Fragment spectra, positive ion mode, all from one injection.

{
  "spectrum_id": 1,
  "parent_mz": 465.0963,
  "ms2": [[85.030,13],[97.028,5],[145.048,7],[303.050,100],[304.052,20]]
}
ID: Ion formula probably C21H21O12+. This scan alone may not settle the call. Elutes at 349 s.
Fragment ions: 303.050: C15H11O7+; 145.048: C6H9O4+; 97.028: C5H5O2+; 85.030: C4H5O2+

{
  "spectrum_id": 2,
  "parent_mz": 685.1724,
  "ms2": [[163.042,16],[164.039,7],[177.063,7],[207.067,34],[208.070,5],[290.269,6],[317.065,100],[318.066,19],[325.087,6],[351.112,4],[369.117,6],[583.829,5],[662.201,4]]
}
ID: C33H33O16+; most likely C33H32O16 as [M+H]+. No structure assigned. Elutes at 449 s.
Fragment ions: 369.117: C17H21O9+; 325.087: C22H13O3+; 317.065: C16H13O7+; 207.067: C11H11O4+

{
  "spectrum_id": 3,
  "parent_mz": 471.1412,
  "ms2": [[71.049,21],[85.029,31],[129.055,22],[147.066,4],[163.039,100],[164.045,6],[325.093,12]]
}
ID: Reads as metal adduct ion. Elutes at 356 s.

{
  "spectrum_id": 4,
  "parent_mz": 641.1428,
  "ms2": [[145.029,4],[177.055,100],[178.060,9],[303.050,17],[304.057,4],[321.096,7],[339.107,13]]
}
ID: Ion formula C31H29O15+; adduct and structure open. This scan alone may not settle the call. Elutes at 467 s.
Fragment ions: 339.107: C16H19O8+; 321.096: C16H17O7+; 303.050: C15H11O7+; 177.055: C10H9O3+; 145.029: C9H5O2+

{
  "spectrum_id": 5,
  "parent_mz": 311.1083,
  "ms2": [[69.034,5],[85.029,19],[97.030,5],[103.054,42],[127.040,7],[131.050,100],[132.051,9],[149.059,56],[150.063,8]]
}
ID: C15H19O7+; most likely C15H18O7 as [M+H]+. No structure assigned. This scan alone may not settle the call. Elutes at 114 s.
Fragment ions: 149.059: C9H9O2+; 131.050: C9H7O+; 127.040: C6H7O3+; 103.054: C8H7+; 85.029: C4H5O2+; 69.034: C4H5O+
Chance of each structure for C15H18O7 [M+H]+: 1-O-trans-cinnamoyl-beta-D-glucopyranose, O=C(C=Cc1ccccc1)OC1OC(CO)C(O)C(O)C1O (0.22); t-Cinnamoyl glucose, O=C(C=Cc1ccccc1)OCC1OC(O)C(O)C(O)C1O (0.04); not listed (0.74)

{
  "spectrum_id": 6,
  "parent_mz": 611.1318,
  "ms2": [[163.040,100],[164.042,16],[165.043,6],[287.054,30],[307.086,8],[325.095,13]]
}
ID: [M+H]+ of C30H26O14; a weak lead is 6''-O-Caffeoylastragalin, O=C(C=Cc1ccc(O)c(O)c1)OCC1OC(Oc2c(-c3ccc(O)cc3)oc3cc(O)cc(O)c3c2=O)C(O)C(O)C1O or something close to it. Class: Flavonoids. Elutes at 456 s.
Fragment ions: 325.095: C15H17O8+; 287.054: C15H11O6+; 163.040: C9H7O3+
Chance of each structure for C30H26O14 [M+H]+: 6''-O-Caffeoylastragalin, O=C(C=Cc1ccc(O)c(O)c1)OCC1OC(Oc2c(-c3ccc(O)cc3)oc3cc(O)cc(O)c3c2=O)C(O)C(O)C1O (0.34); O=C(C=Cc1ccc(O)c(O)c1)OCC1OC(Oc2cc3c(O)cc(=O)cc-3oc2-c2ccc(O)c(O)c2)C(O)C(O)C1O (0.05); not listed (0.61)

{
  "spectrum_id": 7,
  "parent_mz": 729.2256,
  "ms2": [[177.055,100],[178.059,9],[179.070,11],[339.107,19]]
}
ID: Ion formula probably C32H41O19+. Elutes at 577 s.
Fragment ions: 339.107: C16H19O8+; 179.070: C10H11O3+; 177.055: C10H9O3+

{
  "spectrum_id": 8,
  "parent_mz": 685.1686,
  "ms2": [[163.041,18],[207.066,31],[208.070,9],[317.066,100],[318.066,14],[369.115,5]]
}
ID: C33H33O16+; most likely C33H32O16 as [M+H]+. No structure assigned. Class: Flavonoids. Elutes at 450 s.
Fragment ions: 317.066: C16H13O7+; 207.066: C11H11O4+

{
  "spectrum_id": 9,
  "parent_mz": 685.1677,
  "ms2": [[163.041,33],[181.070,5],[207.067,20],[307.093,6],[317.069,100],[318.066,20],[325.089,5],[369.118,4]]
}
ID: C33H33O16+; most likely C33H32O16 as [M+H]+. No structure assigned. This scan alone may not settle the call. Elutes at 450 s.
Fragment ions: 369.118: C17H21O9+; 307.093: C19H15O4+; 207.067: C11H11O4+; 181.070: C6H13O6+

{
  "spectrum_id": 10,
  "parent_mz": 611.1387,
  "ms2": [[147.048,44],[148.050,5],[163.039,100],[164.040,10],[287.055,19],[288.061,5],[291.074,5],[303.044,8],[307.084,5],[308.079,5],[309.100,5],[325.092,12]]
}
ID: [M+H]+ of C30H26O14; a weak lead is 6''-O-Caffeoylastragalin, O=C(C=Cc1ccc(O)c(O)c1)OCC1OC(Oc2c(-c3ccc(O)cc3)oc3cc(O)cc(O)c3c2=O)C(O)C(O)C1O or something close to it. Class: Flavonoids. Elutes at 459 s.
Fragment ions: 325.092: C15H17O8+; 309.100: C15H17O7+; 291.074: C11H15O9+; 287.055: C15H11O6+; 163.039: C9H7O3+
Chance of each structure for C30H26O14 [M+H]+: 6''-O-Caffeoylastragalin, O=C(C=Cc1ccc(O)c(O)c1)OCC1OC(Oc2c(-c3ccc(O)cc3)oc3cc(O)cc(O)c3c2=O)C(O)C(O)C1O (0.34); O=C(C=Cc1ccc(O)c(O)c1)OCC1OC(Oc2cc3c(O)cc(=O)cc-3oc2-c2ccc(O)c(O)c2)C(O)C(O)C1O (0.05); not listed (0.61)

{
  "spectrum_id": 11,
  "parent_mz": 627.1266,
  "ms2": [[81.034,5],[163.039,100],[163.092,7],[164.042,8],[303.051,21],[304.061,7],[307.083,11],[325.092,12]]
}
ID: [M+H]+ of C30H26O15; a weak lead is O=C(C=Cc1ccc(O)c(O)c1)OCC1OC(Oc2ccc(-c3oc4cc(O)cc(O)c4c(=O)c3O)cc2O)C(O)C(O)C1O or something close to it. Elutes at 419 s.
Fragment ions: 325.092: C15H17O8+; 307.083: C15H15O7+; 303.051: C15H11O7+; 163.039: C9H7O3+; 81.034: C5H5O+

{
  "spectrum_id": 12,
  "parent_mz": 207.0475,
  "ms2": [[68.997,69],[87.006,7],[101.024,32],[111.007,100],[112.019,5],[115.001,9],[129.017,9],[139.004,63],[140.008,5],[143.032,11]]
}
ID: [M+H]+ of C7H10O7; best candidate, uncertain: 2-hydroxy-2-(2-methoxy-2-oxoethyl)butanedioic acid, COC(=O)CC(O)(CC(=O)O)C(=O)O. Elutes at 76 s.
Fragment ions: 143.032: C6H7O4+ (loss of CH2O2 + H2O); 129.017: C5H5O4+ (loss of C2H6O3); 115.001: C4H3O4+ (loss of C3H8O3); 111.007: C5H3O3+ (loss of C2H8O4); 101.024: C4H5O3+; 87.006: C3H3O3+; 68.997: C3HO2+
Chance of each structure for C7H10O7 [M+H]+: 2-hydroxy-2-(2-methoxy-2-oxoethyl)butanedioic acid, COC(=O)CC(O)(CC(=O)O)C(=O)O (0.55); not listed (0.45)

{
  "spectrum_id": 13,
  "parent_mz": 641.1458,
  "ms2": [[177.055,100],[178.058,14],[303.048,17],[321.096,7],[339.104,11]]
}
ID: Ion formula C31H29O15+; adduct and structure open. Class: Flavonoids. This scan alone may not settle the call. Elutes at 467 s.
Fragment ions: 321.096: C16H17O7+; 303.048: C15H11O7+; 177.055: C10H9O3+

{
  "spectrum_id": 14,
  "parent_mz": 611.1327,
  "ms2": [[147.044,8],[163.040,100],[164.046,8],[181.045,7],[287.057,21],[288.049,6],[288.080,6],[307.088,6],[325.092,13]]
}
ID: [M+H]+ of C30H26O14; a weak lead is 6''-O-Caffeoylastragalin, O=C(C=Cc1ccc(O)c(O)c1)OCC1OC(Oc2c(-c3ccc(O)cc3)oc3cc(O)cc(O)c3c2=O)C(O)C(O)C1O or something close to it. Elutes at 457 s.
Fragment ions: 325.092: C15H17O8+; 163.040: C9H7O3+; 147.044: C9H7O2+
Chance of each structure for C30H26O14 [M+H]+: 6''-O-Caffeoylastragalin, O=C(C=Cc1ccc(O)c(O)c1)OCC1OC(Oc2c(-c3ccc(O)cc3)oc3cc(O)cc(O)c3c2=O)C(O)C(O)C1O (0.34); O=C(C=Cc1ccc(O)c(O)c1)OCC1OC(Oc2cc3c(O)cc(=O)cc-3oc2-c2ccc(O)c(O)c2)C(O)C(O)C1O (0.05); not listed (0.61)

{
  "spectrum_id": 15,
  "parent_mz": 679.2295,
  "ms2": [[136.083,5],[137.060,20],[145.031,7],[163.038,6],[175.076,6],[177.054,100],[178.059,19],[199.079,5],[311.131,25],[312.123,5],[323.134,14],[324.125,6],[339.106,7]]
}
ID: Ion formula probably C32H39O16+. Elutes at 495 s.
Fragment ions: 339.106: C16H19O8+; 323.134: C13H23O9+; 311.131: C12H23O9+; 199.079: C6H15O7+; 177.054: C10H9O3+; 175.076: C11H11O2+; 163.038: C9H7O3+; 137.060: C8H9O2+

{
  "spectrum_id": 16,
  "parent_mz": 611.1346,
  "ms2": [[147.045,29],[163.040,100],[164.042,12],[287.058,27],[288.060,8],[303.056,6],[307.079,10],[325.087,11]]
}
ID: [M+H]+ of C30H26O14; a weak lead is 6''-O-Caffeoylastragalin, O=C(C=Cc1ccc(O)c(O)c1)OCC1OC(Oc2c(-c3ccc(O)cc3)oc3cc(O)cc(O)c3c2=O)C(O)C(O)C1O or something close to it. Class: Flavonoids. Elutes at 458 s.
Fragment ions: 325.087: C22H13O3+; 307.079: C15H15O7+; 303.056: C8H15O12+; 163.040: C9H7O3+; 147.045: C9H7O2+
Chance of each structure for C30H26O14 [M+H]+: 6''-O-Caffeoylastragalin, O=C(C=Cc1ccc(O)c(O)c1)OCC1OC(Oc2c(-c3ccc(O)cc3)oc3cc(O)cc(O)c3c2=O)C(O)C(O)C1O (0.34); O=C(C=Cc1ccc(O)c(O)c1)OCC1OC(Oc2cc3c(O)cc(=O)cc-3oc2-c2ccc(O)c(O)c2)C(O)C(O)C1O (0.05); not listed (0.61)

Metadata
Organism: Eremophila weldii
Mass spectrometer: micrOTOF-Q II
Preparation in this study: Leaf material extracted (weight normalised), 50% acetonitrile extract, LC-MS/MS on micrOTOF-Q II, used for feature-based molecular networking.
This injection: setting: eremean; phylogenetic clade: h3; material: leaf extract
Dataset: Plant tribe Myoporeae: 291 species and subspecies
